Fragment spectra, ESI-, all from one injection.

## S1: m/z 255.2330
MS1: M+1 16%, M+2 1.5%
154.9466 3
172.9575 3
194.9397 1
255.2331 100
Best ion formula, uncertain: C16H31O2-. Retention time: 1304 s. Collision energy 30.

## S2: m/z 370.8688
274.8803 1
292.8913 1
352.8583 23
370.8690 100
Likely inorganic or metal-containing ion. This scan alone may not settle the call. Confidence 0.78. Retention time: 1298 s. Collision energy 30.

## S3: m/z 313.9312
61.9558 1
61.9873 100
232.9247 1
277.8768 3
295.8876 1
Likely inorganic or metal-containing ion. Confidence 0.80. Retention time: 1301 s. Collision energy 30.

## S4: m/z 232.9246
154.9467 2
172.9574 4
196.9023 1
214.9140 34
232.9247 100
Likely inorganic or metal-containing ion. Confidence 0.80. Retention time: 1301 s. Collision energy 30.

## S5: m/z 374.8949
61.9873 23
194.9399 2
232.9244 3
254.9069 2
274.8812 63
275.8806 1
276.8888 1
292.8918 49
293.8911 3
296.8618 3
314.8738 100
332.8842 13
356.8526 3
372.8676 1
Likely inorganic or metal-containing ion. Confidence 0.80. Retention time: 1301 s. Collision energy 30.

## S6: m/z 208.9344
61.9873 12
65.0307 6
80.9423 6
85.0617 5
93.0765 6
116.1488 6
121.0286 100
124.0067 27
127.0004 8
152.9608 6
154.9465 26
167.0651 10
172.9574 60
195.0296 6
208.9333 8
Likely metal adduct ion. Confidence 0.69. Retention time: 1303 s. Collision energy 30.

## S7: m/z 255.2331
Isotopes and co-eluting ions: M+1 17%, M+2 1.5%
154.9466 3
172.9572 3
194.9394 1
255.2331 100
Best ion formula, uncertain: C16H31O2-. Retention time: 1300 s. Collision energy 30.

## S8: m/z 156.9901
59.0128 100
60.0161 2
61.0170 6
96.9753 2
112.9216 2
Precursor loses H3PO4 to 59.0128. No confident formula. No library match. The spectrum may be mixed. Retention time: 1303 s. Collision energy 30.

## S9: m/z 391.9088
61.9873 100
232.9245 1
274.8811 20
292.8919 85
Likely inorganic or metal-containing ion. Confidence 0.80. Retention time: 1302 s. Collision energy 30.

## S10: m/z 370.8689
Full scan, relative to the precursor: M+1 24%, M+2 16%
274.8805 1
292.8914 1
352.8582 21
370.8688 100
Likely inorganic or metal-containing ion. This scan alone may not settle the call. Confidence 0.78. Retention time: 1302 s. Collision energy 30.

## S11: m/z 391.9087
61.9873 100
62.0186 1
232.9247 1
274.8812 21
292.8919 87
Likely inorganic or metal-containing ion. Confidence 0.80. Retention time: 1299 s. Collision energy 30.

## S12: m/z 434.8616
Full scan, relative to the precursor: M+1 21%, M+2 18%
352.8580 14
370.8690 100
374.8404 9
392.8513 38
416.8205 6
Likely inorganic or metal-containing ion. Confidence 0.80. Retention time: 1300 s. Collision energy 30.

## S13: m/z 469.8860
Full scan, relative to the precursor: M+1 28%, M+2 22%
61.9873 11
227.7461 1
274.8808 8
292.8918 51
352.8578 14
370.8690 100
Likely inorganic or metal-containing ion. Confidence 0.80. Retention time: 1300 s. Collision energy 30.

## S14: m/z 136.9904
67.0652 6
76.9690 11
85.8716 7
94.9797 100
Likely inorganic or metal-containing ion. This scan alone may not settle the call. Confidence 0.69. Retention time: 1301 s. Collision energy 30.

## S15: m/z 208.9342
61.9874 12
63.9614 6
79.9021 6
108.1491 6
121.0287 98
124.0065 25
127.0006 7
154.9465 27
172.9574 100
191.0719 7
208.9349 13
Likely metal adduct ion. Confidence 0.69. Retention time: 1299 s. Collision energy 30.

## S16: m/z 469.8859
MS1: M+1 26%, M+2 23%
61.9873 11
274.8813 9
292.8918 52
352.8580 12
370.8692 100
Likely inorganic or metal-containing ion. Confidence 0.80. Retention time: 1304 s. Collision energy 30.

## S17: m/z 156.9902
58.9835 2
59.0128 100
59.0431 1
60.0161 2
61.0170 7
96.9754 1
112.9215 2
Precursor loses H3PO4 to 59.0128. No confident formula. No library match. The spectrum may be mixed. Retention time: 1299 s. Collision energy 30.

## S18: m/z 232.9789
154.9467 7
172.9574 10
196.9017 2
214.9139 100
Likely inorganic or metal-containing ion. Confidence 0.80. The spectrum may be mixed. Retention time: 1302 s. Collision energy 30.

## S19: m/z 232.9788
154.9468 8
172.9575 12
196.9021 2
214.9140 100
Likely inorganic or metal-containing ion. Confidence 0.80. The spectrum may be mixed. Retention time: 1299 s. Collision energy 30.

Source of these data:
Source: Mus musculus
MS platform: Thermo Q Exactive HF-X Orbitrap
Treatment: fed (control)
Material: Liver
Extract: acetonitrile/methanol/water 4/4/2
Method: HILIC negative mode
Genotype: wild type
Project: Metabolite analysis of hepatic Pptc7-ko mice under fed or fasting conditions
